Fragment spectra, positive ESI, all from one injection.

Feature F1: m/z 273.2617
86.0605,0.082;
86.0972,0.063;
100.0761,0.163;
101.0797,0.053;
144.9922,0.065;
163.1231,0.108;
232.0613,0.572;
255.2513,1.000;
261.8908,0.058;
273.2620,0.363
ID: Ion formula probably C16H34NO2+. What was isolated is the M+1 isotope of that ion. Retention time: 9.5 min.

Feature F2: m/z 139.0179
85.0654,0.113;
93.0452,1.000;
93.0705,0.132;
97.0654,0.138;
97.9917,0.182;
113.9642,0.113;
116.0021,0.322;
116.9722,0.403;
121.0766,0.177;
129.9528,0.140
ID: No annotation. Retention time: 8.0 min.

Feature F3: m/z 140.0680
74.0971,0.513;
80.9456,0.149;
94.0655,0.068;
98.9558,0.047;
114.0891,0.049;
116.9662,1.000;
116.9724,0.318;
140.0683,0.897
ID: Not annotated. Retention time: 6.6 min.

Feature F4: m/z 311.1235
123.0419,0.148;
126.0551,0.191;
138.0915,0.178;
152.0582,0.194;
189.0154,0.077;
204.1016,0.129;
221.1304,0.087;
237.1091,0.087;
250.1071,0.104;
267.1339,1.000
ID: Ion formula probably C14H19N2O6+. This spectrum alone may not be enough to confirm it. Retention time: 9.4 min.

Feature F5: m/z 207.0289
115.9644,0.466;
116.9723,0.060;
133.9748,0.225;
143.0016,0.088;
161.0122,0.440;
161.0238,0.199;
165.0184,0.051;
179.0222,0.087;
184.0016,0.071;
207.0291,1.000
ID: Precursor loses C2H2O to 165.0184, CH2O2 to 161.0238. Retention time: 8.3 min.

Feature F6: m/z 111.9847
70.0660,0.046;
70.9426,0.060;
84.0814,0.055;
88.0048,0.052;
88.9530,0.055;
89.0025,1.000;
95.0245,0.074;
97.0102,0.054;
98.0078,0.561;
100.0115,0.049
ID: Unknown. Retention time: 8.5 min.

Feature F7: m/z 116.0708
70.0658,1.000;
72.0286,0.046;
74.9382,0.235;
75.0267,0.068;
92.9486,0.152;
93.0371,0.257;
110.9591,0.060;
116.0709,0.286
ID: [M+H]+ of C5H9NO2, probably Proline, O=C(O)C1CCCN1. (p = 0.80). Retention time: 9.4 min.
Annotated peaks: 116.0709 C5H10NO2+ (precursor) | 70.0658 C4H8N+ pyrrolinium (proline/pyrrolidine immonium)
Candidates for C5H9NO2 [M+H]+, with the chance of each: Proline, O=C(O)C1CCCN1: 80% | none of these: 20%

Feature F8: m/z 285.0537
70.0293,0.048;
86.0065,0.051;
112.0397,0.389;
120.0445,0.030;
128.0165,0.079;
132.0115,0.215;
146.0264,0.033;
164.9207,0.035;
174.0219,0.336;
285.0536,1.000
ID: By mass alone: 120.0445 C7H6NO+, 112.0397 C5H6NO2+, 70.0293 C3H4NO+. Retention time: 7.3 min.

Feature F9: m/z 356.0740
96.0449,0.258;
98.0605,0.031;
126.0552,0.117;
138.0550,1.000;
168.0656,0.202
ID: By mass alone: 126.0552 C6H8NO2+, 96.0449 C5H6NO+. Retention time: 6.2 min.

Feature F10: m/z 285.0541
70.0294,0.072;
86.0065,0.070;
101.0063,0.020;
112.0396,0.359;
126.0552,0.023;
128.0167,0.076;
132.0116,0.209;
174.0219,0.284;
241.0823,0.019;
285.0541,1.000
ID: By mass alone: 126.0552 C6H8NO2+, 112.0396 C5H6NO2+, 70.0294 C3H4NO+. Retention time: 8.5 min.

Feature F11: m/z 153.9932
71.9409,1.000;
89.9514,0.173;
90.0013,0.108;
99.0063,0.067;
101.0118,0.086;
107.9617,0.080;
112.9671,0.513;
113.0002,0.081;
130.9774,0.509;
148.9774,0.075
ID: Likely inorganic or metal-containing ion. (p = 0.80). Retention time: 9.5 min.

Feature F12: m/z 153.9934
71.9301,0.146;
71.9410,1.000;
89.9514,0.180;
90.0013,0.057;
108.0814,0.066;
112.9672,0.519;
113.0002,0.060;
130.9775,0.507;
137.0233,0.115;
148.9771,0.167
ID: Likely inorganic or metal-containing ion. (p = 0.80). Retention time: 8.7 min.

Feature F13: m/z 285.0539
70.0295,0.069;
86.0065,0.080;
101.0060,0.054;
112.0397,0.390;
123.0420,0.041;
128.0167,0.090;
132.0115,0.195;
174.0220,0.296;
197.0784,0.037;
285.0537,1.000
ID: By mass alone: 112.0397 C5H6NO2+, 70.0295 C3H4NO+. Retention time: 9.3 min.

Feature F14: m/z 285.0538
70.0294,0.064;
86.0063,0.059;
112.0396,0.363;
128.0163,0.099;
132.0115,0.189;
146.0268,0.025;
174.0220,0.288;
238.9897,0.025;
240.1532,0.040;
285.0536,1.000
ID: By mass alone: 112.0396 C5H6NO2+, 70.0294 C3H4NO+. Retention time: 7.7 min.

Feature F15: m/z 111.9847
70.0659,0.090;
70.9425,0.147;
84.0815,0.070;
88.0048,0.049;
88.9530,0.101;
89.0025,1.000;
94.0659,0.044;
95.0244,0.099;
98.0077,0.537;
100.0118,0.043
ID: No annotation. Retention time: 7.6 min.

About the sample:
MS platform: Q Exactive
Run type: blank
Title: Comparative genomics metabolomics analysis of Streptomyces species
